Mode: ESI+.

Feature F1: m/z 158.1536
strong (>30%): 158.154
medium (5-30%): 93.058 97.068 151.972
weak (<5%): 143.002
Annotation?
Ion formula probably C9H20NO+. Retention time: 3.7 min.

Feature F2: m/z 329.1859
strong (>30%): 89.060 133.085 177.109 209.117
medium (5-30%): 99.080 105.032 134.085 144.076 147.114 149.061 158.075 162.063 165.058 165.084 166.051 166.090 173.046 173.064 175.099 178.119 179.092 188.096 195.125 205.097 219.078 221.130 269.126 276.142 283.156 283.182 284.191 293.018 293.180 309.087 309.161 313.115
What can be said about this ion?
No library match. Formula: undetermined. Losses from the precursor: CH2O2 to 283.182. Fragments with one fitting formula: 89.060 C4H9O2+. Retention time: 3.0 min.

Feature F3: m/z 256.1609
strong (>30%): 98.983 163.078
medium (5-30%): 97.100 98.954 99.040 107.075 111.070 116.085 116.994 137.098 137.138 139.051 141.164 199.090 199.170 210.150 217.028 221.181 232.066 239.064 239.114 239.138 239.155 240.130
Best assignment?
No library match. Formula: undetermined. Fragments with one fitting formula: 97.100 C7H13+. Retention time: 4.4 min.

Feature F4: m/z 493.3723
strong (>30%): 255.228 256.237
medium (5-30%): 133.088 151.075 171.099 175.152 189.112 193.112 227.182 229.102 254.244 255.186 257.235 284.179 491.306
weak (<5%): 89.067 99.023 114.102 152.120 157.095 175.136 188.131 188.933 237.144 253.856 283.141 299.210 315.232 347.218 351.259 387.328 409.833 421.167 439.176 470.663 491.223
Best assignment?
Ion formula probably C26H53O8+. This ion alone may not settle the call. Some main peaks are unassigned, so the spectrum may be mixed. Retention time: 7.0 min.

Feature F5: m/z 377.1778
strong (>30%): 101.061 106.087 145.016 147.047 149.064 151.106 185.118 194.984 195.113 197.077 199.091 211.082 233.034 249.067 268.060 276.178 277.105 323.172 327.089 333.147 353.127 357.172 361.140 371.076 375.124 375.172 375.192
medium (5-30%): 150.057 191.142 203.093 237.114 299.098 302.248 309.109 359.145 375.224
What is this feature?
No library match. Formula: undetermined. Losses from the precursor: HF to 357.172. Fragments with one fitting formula: 151.106 C5H15N2O3+, 106.087 C4H12NO2+. Retention time: 2.6 min.

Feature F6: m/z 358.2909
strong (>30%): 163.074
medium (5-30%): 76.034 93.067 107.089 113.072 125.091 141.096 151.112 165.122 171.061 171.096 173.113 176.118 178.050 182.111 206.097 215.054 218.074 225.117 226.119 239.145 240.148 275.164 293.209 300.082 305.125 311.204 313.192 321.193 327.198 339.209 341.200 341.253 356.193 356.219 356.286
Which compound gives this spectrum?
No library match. Formula: undetermined. Fragments with one fitting formula: 113.072 C5H9N2O+. Retention time: 4.7 min.

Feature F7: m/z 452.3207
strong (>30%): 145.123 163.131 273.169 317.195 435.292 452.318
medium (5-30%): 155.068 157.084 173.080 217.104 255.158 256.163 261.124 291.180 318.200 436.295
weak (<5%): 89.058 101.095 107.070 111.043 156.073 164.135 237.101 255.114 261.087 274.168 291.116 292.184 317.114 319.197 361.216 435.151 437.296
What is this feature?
Ion formula probably C22H46NO8+. This ion alone may not settle the call. Some main peaks are unassigned, so the spectrum may be mixed. Retention time: 6.0 min.

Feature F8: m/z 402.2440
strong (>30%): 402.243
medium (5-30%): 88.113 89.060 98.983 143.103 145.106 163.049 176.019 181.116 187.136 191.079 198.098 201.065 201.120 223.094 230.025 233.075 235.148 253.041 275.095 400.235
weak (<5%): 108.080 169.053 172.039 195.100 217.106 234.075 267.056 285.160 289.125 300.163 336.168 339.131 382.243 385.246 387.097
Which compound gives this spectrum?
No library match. Formula: undetermined. Fragments with one fitting formula: 89.060 C4H9O2+, 88.113 C5H14N+. Retention time: 3.4 min.

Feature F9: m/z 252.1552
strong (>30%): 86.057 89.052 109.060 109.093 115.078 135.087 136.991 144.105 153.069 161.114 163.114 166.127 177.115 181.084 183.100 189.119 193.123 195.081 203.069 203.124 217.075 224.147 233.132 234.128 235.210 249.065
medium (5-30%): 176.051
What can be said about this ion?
Ion formula C12H23NNaO3+; adduct and structure open. This ion alone may not settle the call. Retention time: 2.8 min.

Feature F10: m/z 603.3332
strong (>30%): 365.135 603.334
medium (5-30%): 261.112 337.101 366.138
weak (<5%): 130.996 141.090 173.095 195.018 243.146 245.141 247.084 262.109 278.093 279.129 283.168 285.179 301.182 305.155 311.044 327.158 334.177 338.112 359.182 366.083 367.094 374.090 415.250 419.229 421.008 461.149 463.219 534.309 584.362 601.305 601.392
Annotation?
Ion formula probably C30H51O12+. The call may need more than this one scan. Retention time: 4.4 min.

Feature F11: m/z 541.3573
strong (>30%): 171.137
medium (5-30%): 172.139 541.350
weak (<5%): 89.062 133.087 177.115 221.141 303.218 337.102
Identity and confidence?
[M+H]+ of C26H52O11; best candidate, uncertain: CCCCCCCC(=O)OCCOCCOCCOCCOCCOCCOCCOCCOCCO. Likely class: Fatty Acyls. Retention time: 5.0 min.
Ranked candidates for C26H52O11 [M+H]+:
CCCCCCCC(=O)OCCOCCOCCOCCOCCOCCOCCOCCOCCO (0.52)
CCCCC(CC)C(=O)OCCOCCOCCOCCOCCOCCOCCOCCOCCO (0.14)
something else (0.34)
Assigned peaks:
m/z 171.137 C10H19O2+

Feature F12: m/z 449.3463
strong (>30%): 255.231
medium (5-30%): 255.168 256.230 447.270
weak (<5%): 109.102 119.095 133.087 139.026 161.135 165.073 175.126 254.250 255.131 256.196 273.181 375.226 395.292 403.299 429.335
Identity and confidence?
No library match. Candidate ion formulas, none certain: C25H45N4O3+, score 0.29. Retention time: 7.0 min.

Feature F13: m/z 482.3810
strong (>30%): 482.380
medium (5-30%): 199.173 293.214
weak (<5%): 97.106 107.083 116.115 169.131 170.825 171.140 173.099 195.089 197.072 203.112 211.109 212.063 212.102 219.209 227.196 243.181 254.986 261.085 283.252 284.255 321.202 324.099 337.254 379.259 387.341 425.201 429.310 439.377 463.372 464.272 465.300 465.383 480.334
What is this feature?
Ion formula C26H53NNaO5+; adduct and structure open. This ion alone may not settle the call. Retention time: 7.4 min.

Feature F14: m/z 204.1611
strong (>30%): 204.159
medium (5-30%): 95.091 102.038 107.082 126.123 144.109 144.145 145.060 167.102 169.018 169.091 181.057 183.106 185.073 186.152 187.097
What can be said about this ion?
Ion formula probably C10H22NO3+. This scan alone may not settle the call. Retention time: 2.2 min.

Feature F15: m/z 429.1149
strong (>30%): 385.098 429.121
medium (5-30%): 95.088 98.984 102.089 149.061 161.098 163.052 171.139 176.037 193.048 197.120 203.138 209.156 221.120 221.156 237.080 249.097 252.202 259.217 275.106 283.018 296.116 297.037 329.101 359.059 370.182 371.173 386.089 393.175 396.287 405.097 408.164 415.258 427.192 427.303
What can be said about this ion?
Ion formula probably C22H21O9+. This scan alone may not settle the call. Some main peaks are unassigned, so the spectrum may be mixed. Retention time: 5.1 min.

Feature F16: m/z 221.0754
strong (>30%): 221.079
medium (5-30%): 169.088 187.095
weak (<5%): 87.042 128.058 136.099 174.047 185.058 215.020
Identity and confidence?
Ion formula probably C10H14NaO4+. This ion alone may not settle the call. Retention time: 2.2 min.

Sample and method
Organism: Homo sapiens
MS platform: maXis
Preparation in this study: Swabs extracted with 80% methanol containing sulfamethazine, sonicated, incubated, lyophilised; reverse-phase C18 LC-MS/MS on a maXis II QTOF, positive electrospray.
Clinical group: deceased
Treatment: decomposition of donor body outdoors
Method: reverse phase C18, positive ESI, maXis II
Material: skin swab
Extract: 80% methanol
Data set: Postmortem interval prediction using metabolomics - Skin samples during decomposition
